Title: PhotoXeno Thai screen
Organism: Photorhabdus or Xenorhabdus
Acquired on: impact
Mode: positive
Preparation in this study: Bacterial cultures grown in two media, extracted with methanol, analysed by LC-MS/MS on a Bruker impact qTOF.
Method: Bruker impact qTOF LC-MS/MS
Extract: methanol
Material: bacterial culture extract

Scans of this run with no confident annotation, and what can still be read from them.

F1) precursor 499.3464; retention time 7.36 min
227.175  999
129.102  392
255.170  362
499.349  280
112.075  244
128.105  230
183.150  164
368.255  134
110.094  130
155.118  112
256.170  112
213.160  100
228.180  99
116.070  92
Tentative composition C25H47N4O6+.
Peak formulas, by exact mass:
- 110.094 C7H12N+
- 112.075 C6H10NO+
- 116.070 C5H10NO2+
- 155.118 C8H15N2O+
- 183.150 C10H19N2O+
- 213.160 C11H21N2O2+
- 227.175 C12H23N2O2+
- 255.170 C13H23N2O3+
- 256.170 C17H22NO+
- 499.349 precursor

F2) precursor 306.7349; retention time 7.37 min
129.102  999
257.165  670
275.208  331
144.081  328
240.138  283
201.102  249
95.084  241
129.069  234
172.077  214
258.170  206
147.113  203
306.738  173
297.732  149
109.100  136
Unknown.

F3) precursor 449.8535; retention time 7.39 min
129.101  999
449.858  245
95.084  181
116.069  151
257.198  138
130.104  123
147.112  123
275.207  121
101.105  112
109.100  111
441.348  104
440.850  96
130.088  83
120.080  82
By mass alone: 116.069 C5H10NO2+, 101.105 C5H13N2+.

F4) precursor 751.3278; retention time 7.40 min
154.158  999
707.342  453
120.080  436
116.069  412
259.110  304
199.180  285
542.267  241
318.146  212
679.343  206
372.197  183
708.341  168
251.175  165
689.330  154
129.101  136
Neutral losses: CO2 to 707.342. By mass alone: 154.158 C10H20N+, 116.069 C5H10NO2+.

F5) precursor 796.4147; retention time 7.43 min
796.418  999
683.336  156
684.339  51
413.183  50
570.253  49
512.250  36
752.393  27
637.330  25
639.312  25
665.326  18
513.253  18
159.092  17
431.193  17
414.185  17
C38H59N7NaO10+; most likely C38H59N7O10 as [M+Na]+. No structure assigned. This ion alone may not settle the call.
Peak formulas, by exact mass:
- 159.092 C10H11N2+
- 796.418 precursor

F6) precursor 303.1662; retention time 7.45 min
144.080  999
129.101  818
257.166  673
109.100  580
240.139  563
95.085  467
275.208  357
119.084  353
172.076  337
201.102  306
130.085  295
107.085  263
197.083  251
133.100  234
Tentative composition C17H23N2O3+.
Peak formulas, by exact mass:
- 95.085 C7H11+
- 107.085 C8H11+
- 109.100 C8H13+
- 119.084 C9H11+
- 130.085 C6H12NO2+
- 133.100 C10H13+
- 144.080 C10H10N+
- 172.076 C11H10NO+
- 201.102 C12H13N2O+
- 240.139 C16H18NO+
- 257.166 C16H21N2O+

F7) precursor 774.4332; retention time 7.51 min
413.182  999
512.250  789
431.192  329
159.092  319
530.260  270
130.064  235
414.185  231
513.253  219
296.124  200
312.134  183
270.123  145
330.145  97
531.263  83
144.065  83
C38H60N7O10+; most likely C38H59N7O10 as [M+H]+. No structure assigned.
Peak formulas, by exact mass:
- 130.064 C9H8N+
- 144.065 C6H10NO3+
- 159.092 C10H11N2+

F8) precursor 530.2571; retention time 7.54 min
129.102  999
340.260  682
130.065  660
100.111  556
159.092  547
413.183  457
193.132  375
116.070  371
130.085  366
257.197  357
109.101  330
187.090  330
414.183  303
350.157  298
By mass alone: 116.070 C5H10NO2+, 109.101 C8H13+, 100.111 C6H14N+.

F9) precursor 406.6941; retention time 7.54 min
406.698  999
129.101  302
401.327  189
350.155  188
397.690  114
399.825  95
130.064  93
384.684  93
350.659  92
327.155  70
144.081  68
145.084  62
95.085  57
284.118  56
Unassigned.

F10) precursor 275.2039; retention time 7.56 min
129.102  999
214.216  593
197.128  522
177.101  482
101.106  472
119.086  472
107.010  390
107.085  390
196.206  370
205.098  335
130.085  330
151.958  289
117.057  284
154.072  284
By mass alone: 101.106 C5H13N2+.

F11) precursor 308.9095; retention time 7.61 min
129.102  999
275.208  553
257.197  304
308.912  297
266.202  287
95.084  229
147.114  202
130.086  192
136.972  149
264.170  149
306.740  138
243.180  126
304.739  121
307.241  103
Unassigned.

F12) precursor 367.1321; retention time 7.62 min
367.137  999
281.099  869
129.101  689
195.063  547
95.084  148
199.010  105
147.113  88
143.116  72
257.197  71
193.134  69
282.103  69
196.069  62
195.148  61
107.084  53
Tentative formulas, best first: C14H27N2O5S2+ (94% of fragment height).

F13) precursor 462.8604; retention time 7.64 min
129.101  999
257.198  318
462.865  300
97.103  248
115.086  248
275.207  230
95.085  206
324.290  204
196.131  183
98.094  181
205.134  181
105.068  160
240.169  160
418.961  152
By mass alone: 115.086 C5H11N2O+.

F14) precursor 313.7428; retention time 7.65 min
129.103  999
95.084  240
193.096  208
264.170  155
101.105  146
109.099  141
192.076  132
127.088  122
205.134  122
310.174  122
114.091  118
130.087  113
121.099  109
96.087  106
Not annotated.

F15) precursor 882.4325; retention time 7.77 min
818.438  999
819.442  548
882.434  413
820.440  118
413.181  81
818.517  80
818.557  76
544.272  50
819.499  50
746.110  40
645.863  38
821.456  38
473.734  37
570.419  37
C42H65N7NaO10S+; most likely C42H65N7O10S as [M+Na]+. No structure assigned. This ion alone may not settle the call.

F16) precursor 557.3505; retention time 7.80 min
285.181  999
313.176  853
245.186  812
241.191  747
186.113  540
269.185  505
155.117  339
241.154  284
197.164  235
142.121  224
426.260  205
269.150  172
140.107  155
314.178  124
C27H49N4O8+; most likely C27H48N4O8 as [M+H]+. No structure assigned.
Peak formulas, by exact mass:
- 140.107 C8H14NO+
- 142.121 C8H16NO+
- 155.117 C8H15N2O+
- 186.113 C9H16NO3+
- 197.164 C11H21N2O+
- 313.176 C15H25N2O5+

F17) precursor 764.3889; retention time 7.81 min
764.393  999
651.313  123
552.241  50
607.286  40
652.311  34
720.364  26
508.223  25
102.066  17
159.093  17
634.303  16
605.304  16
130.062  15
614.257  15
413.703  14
C37H55N7NaO9+; most likely C37H55N7O9 as [M+Na]+. No structure assigned. A better scan would help confirm this.
Peak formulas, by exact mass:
- 102.066 C3H8N3O+
- 764.393 precursor

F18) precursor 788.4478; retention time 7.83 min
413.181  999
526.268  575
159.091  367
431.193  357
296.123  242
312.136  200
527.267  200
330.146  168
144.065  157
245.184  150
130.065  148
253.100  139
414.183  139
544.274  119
Tentative composition C39H62N7O10+.
Peak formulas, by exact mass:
- 130.065 C9H8N+
- 144.065 C6H10NO3+
- 159.091 C10H11N2+
- 245.184 C12H25N2O3+

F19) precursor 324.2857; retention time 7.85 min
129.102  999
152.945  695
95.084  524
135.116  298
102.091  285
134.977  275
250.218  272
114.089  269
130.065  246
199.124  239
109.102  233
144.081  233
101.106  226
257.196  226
By mass alone: 109.102 C8H13+, 101.106 C5H13N2+.

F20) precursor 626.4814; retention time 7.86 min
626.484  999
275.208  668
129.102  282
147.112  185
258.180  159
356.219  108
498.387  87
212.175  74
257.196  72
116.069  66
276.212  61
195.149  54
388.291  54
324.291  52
C33H64N5O6+; most likely C33H63N5O6 as [M+H]+. No structure assigned.
Peak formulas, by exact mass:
- 116.069 C5H10NO2+
- 147.112 C6H15N2O2+
- 195.149 C11H19N2O+
- 212.175 C11H22N3O+
- 257.196 C12H25N4O2+
- 258.180 C12H24N3O3+
- 324.291 C20H38NO2+
- 356.219 C17H30N3O5+
- 388.291 C18H38N5O4+
- 626.484 precursor

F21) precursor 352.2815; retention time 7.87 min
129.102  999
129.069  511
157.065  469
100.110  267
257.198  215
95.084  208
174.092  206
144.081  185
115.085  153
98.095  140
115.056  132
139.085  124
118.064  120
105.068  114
By mass alone: 115.085 C5H11N2O+, 100.110 C6H14N+, 98.095 C6H12N+.

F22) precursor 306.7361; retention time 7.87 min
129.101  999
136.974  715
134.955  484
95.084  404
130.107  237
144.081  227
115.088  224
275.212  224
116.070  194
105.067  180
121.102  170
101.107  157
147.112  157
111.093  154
By mass alone: 101.107 C5H13N2+.

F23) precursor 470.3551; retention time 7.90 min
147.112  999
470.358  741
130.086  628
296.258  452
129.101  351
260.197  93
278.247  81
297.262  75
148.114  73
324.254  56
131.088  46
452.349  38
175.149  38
Tentative composition C25H48N3O5+.
Peak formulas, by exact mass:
- 130.086 C6H12NO2+
- 147.112 C6H15N2O2+
- 260.197 C12H26N3O3+
- 278.247 C18H32NO+
- 296.258 C18H34NO2+
- 470.358 precursor

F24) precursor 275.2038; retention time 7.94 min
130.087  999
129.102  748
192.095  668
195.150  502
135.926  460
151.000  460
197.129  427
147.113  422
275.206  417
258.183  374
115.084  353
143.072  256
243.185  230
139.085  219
Not annotated.

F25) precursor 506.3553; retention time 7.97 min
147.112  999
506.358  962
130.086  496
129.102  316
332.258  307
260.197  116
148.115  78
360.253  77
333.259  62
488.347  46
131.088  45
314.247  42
C28H48N3O5+; most likely C28H47N3O5 as [M+H]+. No structure assigned.
Peak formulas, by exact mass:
- 130.086 C6H12NO2+
- 147.112 C6H15N2O2+
- 314.247 C21H32NO+
- 332.258 C21H34NO2+
- 360.253 C22H34NO3+
- 488.347 C28H46N3O4+
- 506.358 precursor

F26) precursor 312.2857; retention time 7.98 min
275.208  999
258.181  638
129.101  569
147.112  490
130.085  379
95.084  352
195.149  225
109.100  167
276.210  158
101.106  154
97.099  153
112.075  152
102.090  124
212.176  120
By mass alone: 101.106 C5H13N2+, 97.099 C7H13+.

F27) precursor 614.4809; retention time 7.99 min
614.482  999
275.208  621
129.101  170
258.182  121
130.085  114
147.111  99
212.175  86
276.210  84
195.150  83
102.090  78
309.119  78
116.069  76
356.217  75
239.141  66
C32H64N5O6+; most likely C32H63N5O6 as [M+H]+. No structure assigned. A better scan would help confirm this.
Peak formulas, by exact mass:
- 102.090 C5H12NO+
- 116.069 C5H10NO2+
- 130.085 C6H12NO2+
- 147.111 C6H15N2O2+
- 195.150 C11H19N2O+
- 212.175 C11H22N3O+
- 239.141 C17H19O+
- 356.217 C17H30N3O5+
- 614.482 precursor

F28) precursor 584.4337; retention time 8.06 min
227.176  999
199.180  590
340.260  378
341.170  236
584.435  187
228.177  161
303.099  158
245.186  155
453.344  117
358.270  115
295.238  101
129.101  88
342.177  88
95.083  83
Tentative composition C30H58N5O6+.
Ranked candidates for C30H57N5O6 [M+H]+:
- CC(C)CC(N)C(=O)NC(CC(C)C)C(=O)NC(CC(C)C)C(=O)NC(CC(C)C)C(=O)NC(CC(C)C)C(=O)O (29%)
- CCC(C)C(NC(=O)C(CC(C)C)NC(=O)C(NC(=O)C(CC(C)C)NC(=O)C(N)CC(C)C)C(C)CC)C(=O)O (6%)
- something else (65%)
Peak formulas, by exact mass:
- 95.083 C7H11+
- 199.180 C11H23N2O+
- 340.260 C18H34N3O3+
- 341.170 C16H25N2O6+
- 342.177 C14H24N5O5+
- 358.270 C18H36N3O4+
- 584.435 precursor

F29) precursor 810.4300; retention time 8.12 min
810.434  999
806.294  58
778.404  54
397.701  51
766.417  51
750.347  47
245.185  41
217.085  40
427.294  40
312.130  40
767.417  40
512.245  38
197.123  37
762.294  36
Tentative composition C39H61N7NaO10+. This ion alone may not settle the call.
Peak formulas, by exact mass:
- 778.404 C38H57N7NaO9+
- 810.434 precursor
